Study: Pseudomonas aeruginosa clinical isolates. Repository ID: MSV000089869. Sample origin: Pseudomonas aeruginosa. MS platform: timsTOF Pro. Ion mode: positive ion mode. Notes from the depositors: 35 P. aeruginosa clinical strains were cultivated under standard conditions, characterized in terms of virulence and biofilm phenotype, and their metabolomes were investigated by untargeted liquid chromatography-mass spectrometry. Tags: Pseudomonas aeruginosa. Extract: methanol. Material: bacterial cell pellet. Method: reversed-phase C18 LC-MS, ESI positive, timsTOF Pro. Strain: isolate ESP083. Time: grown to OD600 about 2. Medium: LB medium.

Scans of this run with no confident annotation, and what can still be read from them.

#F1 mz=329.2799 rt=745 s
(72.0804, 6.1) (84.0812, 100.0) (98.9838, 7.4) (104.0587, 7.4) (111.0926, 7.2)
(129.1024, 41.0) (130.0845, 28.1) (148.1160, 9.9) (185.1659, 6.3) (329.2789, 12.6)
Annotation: [M+H]+ of C18H36N2O3; a weak lead is Lys-C12:0, CCCCCCCCCCCC(=O)NC(CCCCN)C(=O)O or something close to it. Likely class: Carboxylic acids and derivatives. A better scan would help confirm this.
Fragment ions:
  329.2789 C18H37N2O3+ (precursor)
  129.1024 C6H13N2O+
  111.0926 C6H11N2+
  84.0812 C5H10N+
  72.0804 C4H10N+
Candidates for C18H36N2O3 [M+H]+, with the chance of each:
  0.19 Lys-C12:0, CCCCCCCCCCCC(=O)NC(CCCCN)C(=O)O
  0.08 Lauroyl Lysine, CCCCCCCCCCCC(=O)NCCCCC(N)C(=O)O
  0.73 not listed

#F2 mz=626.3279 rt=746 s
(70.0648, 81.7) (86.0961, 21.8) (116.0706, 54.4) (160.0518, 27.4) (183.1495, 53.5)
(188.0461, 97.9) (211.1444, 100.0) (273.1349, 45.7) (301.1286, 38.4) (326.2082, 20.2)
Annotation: Small ions: 116.0706 C5H10NO2+, 86.0961 C5H12N+, 70.0648 C4H8N+.

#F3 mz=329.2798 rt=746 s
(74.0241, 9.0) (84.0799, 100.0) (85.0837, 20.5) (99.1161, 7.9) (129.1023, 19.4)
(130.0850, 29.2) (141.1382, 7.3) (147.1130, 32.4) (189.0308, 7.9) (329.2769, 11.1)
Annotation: Likely Lys-C12:0, CCCCCCCCCCCC(=O)NC(CCCCN)C(=O)O or a close isomer (C18H36N2O3, [M+H]+). Likely class: Carboxylic acids and derivatives.
Fragment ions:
  329.2769 C18H37N2O3+ (precursor)
  147.1130 C6H15N2O2+
  141.1382 C8H17N2+
  129.1023 C6H13N2O+
  99.1161 C7H15+
  84.0799 C5H10N+
  74.0241 C2H4NO2+
Candidates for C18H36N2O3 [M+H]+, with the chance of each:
  0.22 Lys-C12:0, CCCCCCCCCCCC(=O)NC(CCCCN)C(=O)O
  0.08 Lauroyl Lysine, CCCCCCCCCCCC(=O)NCCCCC(N)C(=O)O
  0.70 not listed

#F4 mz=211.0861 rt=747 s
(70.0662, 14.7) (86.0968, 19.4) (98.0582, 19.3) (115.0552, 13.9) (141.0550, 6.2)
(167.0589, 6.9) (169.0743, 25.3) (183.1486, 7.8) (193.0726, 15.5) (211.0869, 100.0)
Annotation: Composition C13H11N2O+; not identified further. A better scan would help confirm this.

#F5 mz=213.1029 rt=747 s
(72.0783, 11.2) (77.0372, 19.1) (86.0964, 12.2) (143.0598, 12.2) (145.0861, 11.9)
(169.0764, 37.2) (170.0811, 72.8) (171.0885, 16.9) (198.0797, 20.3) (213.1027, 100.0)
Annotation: Composition C13H13N2O+; not identified further. A better scan would help confirm this.

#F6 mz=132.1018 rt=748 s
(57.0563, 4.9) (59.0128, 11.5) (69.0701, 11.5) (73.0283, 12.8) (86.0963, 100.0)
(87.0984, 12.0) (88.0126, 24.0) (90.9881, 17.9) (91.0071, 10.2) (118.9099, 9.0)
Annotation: Likely formula C6H13NO2 ([M+H]+, ion C6H14NO2+). Likely class: Carboxylic acids and derivatives.
Fragment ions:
  86.0963 C5H12N+ (loss of CH2O2)
  73.0283 C3H5O2+ (loss of C3H9N)
  69.0701 C5H9+ (loss of CH5NO2)
  59.0128 C2H3O2+ (loss of C4H11N)
Candidates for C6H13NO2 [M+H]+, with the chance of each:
  0.19 Isoleucine, CCC(C)C(N)C(=O)O
  0.09 Leucine, CC(C)CC(N)C(=O)O
  0.04 Norleucine, CCCCC(N)C(=O)O
  0.68 not listed

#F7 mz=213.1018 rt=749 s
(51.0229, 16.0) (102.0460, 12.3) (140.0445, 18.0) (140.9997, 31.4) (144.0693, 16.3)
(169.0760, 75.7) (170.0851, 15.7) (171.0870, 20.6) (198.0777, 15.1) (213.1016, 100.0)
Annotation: Likely formula C13H12N2O ([M+H]+, ion C13H13N2O+).

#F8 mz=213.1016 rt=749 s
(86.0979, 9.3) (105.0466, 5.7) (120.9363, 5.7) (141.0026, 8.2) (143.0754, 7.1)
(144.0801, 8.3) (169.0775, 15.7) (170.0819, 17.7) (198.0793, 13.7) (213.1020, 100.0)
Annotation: Composition C13H13N2O+; not identified further. A better scan would help confirm this.

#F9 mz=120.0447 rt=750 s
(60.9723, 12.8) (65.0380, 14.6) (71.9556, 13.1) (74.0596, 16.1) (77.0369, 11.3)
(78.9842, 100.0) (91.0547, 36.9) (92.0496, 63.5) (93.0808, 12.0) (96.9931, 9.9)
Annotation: Likely formula C7H5NO ([M+H]+, ion C7H6NO+). Some main peaks are unassigned, so the spectrum may be mixed.

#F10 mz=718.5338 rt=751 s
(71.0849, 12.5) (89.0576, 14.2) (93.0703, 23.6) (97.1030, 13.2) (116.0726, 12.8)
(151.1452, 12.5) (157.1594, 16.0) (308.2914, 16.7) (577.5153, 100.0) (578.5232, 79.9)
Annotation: Neutral losses: C2H8NO4P to 577.5153. Small ions: 93.0703 C7H9+.

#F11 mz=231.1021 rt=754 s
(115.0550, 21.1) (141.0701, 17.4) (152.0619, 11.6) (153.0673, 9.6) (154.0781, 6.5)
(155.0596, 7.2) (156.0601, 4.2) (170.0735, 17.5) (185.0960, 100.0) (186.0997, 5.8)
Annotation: Tentative formulas, best first: C14H15O3+ (score 0.69, explains 39%). If right, neutral C14H14O3, [M+H]+. Assuming C14H15O3+: fragments: 185.0960 C13H13O+, 141.0701 C11H9+, 115.0550 C9H7+. Neutral losses: CH2O2 to 185.0960.

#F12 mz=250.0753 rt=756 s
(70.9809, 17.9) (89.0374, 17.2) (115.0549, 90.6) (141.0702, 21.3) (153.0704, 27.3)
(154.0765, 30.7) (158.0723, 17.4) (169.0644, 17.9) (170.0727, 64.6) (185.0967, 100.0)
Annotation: Small ions: 141.0702 C11H9+.

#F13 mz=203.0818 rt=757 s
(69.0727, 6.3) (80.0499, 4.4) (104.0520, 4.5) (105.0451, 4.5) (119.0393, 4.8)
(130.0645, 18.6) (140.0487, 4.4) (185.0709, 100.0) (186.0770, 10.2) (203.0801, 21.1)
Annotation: Tentatively Vasicinone, O=c1c2ccccc2nc2n1CCC2O (C11H10N2O2, [M+H]+).
Fragment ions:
  203.0801 C11H11N2O2+ (precursor)
  185.0709 C11H9N2O+ (loss of H2O)
  140.0487 C10H6N+ (loss of CH5NO2)
  130.0645 C9H8N+ (loss of C2H3NO2)
  105.0451 C6H5N2+ (loss of C5H6O2)
  80.0499 C5H6N+
Candidates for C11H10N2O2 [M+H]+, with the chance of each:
  0.64 Vasicinone, O=c1c2ccccc2nc2n1CCC2O
  0.36 not listed

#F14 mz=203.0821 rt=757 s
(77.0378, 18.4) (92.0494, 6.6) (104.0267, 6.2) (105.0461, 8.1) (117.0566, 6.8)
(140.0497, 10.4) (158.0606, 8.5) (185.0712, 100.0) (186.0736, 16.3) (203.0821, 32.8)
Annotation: Tentatively Vasicinone, O=c1c2ccccc2nc2n1CCC2O (C11H10N2O2, [M+H]+). Likely class: Diazanaphthalenes.
Fragment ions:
  203.0821 C11H11N2O2+ (precursor)
  185.0712 C11H9N2O+ (loss of H2O)
  158.0606 C10H8NO+ (loss of CH3NO)
  140.0497 C10H6N+ (loss of CH5NO2)
  92.0494 C6H6N+
  77.0378 C6H5+
Candidates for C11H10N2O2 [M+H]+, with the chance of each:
  0.63 Vasicinone, O=c1c2ccccc2nc2n1CCC2O
  0.37 not listed

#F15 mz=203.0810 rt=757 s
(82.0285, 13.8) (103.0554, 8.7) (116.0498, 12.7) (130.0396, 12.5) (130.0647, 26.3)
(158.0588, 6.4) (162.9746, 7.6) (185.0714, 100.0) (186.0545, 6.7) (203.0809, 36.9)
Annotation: [M+H]+ of C11H10N2O2, probably Vasicinone, O=c1c2ccccc2nc2n1CCC2O. Likely class: Diazanaphthalenes.
Fragment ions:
  203.0809 C11H11N2O2+ (precursor)
  186.0545 C11H8NO2+ (loss of NH3)
  185.0714 C11H9N2O+ (loss of H2O)
  130.0647 C9H8N+ (loss of C2H3NO2)
  116.0498 C8H6N+ (loss of C3H5NO2)
  82.0285 C4H4NO+
Candidates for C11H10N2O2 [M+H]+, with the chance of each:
  0.71 Vasicinone, O=c1c2ccccc2nc2n1CCC2O
  0.29 not listed

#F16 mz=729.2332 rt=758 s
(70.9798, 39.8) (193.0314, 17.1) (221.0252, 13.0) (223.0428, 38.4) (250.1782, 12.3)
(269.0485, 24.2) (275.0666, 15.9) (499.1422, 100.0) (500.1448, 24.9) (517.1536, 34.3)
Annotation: No annotation.

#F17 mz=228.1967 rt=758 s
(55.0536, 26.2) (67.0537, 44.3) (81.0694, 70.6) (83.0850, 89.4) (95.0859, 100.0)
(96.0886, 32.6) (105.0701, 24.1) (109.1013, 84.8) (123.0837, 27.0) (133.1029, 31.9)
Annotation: Composition C13H26NO2+; not identified further. A better scan would help confirm this.
Fragment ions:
  109.1013 C8H13+
  105.0701 C8H9+
  95.0859 C7H11+
  83.0850 C6H11+
  81.0694 C6H9+
  67.0537 C5H7+
  55.0536 C4H7+

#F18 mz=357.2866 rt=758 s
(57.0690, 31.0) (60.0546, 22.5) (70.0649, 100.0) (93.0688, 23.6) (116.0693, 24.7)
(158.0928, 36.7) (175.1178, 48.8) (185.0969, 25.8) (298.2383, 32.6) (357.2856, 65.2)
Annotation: [M+H]+ of C18H36N4O3; a weak lead is Arg-C12:0, CCCCCCCCCCCC(=O)NC(CCCNC(=N)N)C(=O)O or something close to it.
Fragment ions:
  357.2856 C18H37N4O3+ (precursor)
  298.2383 C17H32NO3+ (loss of CH5N3)
  185.0969 C13H13O+
  158.0928 C6H12N3O2+
  70.0649 C4H8N+
  57.0690 C4H9+
Candidates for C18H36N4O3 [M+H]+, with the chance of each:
  0.42 Arg-C12:0, CCCCCCCCCCCC(=O)NC(CCCNC(=N)N)C(=O)O
  0.58 not listed

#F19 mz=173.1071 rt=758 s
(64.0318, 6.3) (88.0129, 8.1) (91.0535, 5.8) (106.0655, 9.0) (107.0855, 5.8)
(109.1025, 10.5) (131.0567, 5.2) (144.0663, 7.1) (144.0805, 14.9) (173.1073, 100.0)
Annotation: Composition C11H13N2+; not identified further.

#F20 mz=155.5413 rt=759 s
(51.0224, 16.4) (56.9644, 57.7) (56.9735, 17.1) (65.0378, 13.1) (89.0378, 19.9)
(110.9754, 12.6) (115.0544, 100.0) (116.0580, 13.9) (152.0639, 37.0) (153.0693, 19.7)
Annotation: No annotation.

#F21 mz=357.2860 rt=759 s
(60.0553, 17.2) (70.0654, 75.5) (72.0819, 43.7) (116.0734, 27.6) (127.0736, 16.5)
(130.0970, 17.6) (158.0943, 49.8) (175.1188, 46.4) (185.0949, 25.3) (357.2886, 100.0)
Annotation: Tentative formulas, best first: C18H37N4O3+ (score 0.88, explains 59%). If right, neutral C18H36N4O3, [M+H]+. Assuming C18H37N4O3+: assigned ions: 175.1188 C6H15N4O2+, 130.0970 C5H12N3O+, 70.0654 C4H8N+.

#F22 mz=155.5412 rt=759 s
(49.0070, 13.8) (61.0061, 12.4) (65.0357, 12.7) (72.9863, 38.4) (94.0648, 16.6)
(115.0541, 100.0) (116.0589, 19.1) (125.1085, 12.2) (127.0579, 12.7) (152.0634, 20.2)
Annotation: No confident match or formula.

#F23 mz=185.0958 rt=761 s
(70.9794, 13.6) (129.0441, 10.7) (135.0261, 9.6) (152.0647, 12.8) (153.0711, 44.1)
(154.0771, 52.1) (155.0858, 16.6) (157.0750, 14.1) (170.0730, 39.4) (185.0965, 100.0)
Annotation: Composition C13H13O+; not identified further. Possibly formed in the source.

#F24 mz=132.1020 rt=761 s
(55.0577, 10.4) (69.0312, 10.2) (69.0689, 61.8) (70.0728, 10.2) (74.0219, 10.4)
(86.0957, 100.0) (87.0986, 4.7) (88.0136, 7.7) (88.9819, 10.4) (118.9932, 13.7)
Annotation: Composition C6H14NO2+; not identified further. A better scan would help confirm this.

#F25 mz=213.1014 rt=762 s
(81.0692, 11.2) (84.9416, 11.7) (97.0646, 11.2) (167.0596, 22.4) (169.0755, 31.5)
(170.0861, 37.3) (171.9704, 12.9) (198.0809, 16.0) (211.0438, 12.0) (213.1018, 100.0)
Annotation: Composition C13H13N2O+; not identified further. A better scan would help confirm this.

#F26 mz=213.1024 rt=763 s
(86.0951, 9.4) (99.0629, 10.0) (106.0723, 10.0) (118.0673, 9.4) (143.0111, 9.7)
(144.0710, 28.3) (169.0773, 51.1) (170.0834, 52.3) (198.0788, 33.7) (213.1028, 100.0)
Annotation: Composition C13H13N2O+; not identified further. A better scan would help confirm this.

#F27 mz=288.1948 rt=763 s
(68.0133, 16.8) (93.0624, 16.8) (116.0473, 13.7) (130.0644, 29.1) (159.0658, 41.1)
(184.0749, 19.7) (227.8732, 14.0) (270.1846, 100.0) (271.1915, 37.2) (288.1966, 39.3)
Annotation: Composition C18H26NO2+; not identified further. A better scan would help confirm this.

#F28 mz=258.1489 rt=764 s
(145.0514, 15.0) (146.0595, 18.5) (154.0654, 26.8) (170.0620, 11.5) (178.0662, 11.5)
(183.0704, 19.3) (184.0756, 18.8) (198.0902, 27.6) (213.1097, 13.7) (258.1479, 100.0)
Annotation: Small ions: 154.0654 C11H8N+.

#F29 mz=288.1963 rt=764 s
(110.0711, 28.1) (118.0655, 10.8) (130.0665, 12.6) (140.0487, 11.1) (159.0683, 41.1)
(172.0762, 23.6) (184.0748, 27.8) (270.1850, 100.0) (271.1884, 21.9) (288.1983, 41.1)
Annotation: Composition C18H26NO2+; not identified further. A better scan would help confirm this.
Fragment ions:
  288.1983 C18H26NO2+ (precursor)
  270.1850 C18H24NO+ (loss of H2O)
  172.0762 C11H10NO+
  159.0683 C10H9NO+•
  140.0487 C10H6N+
  118.0655 C8H8N+

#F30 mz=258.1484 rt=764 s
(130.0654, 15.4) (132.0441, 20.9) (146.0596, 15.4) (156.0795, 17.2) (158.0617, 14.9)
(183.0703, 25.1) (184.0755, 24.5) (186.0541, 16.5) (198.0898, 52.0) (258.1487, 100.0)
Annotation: Small ions: 130.0654 C9H8N+.
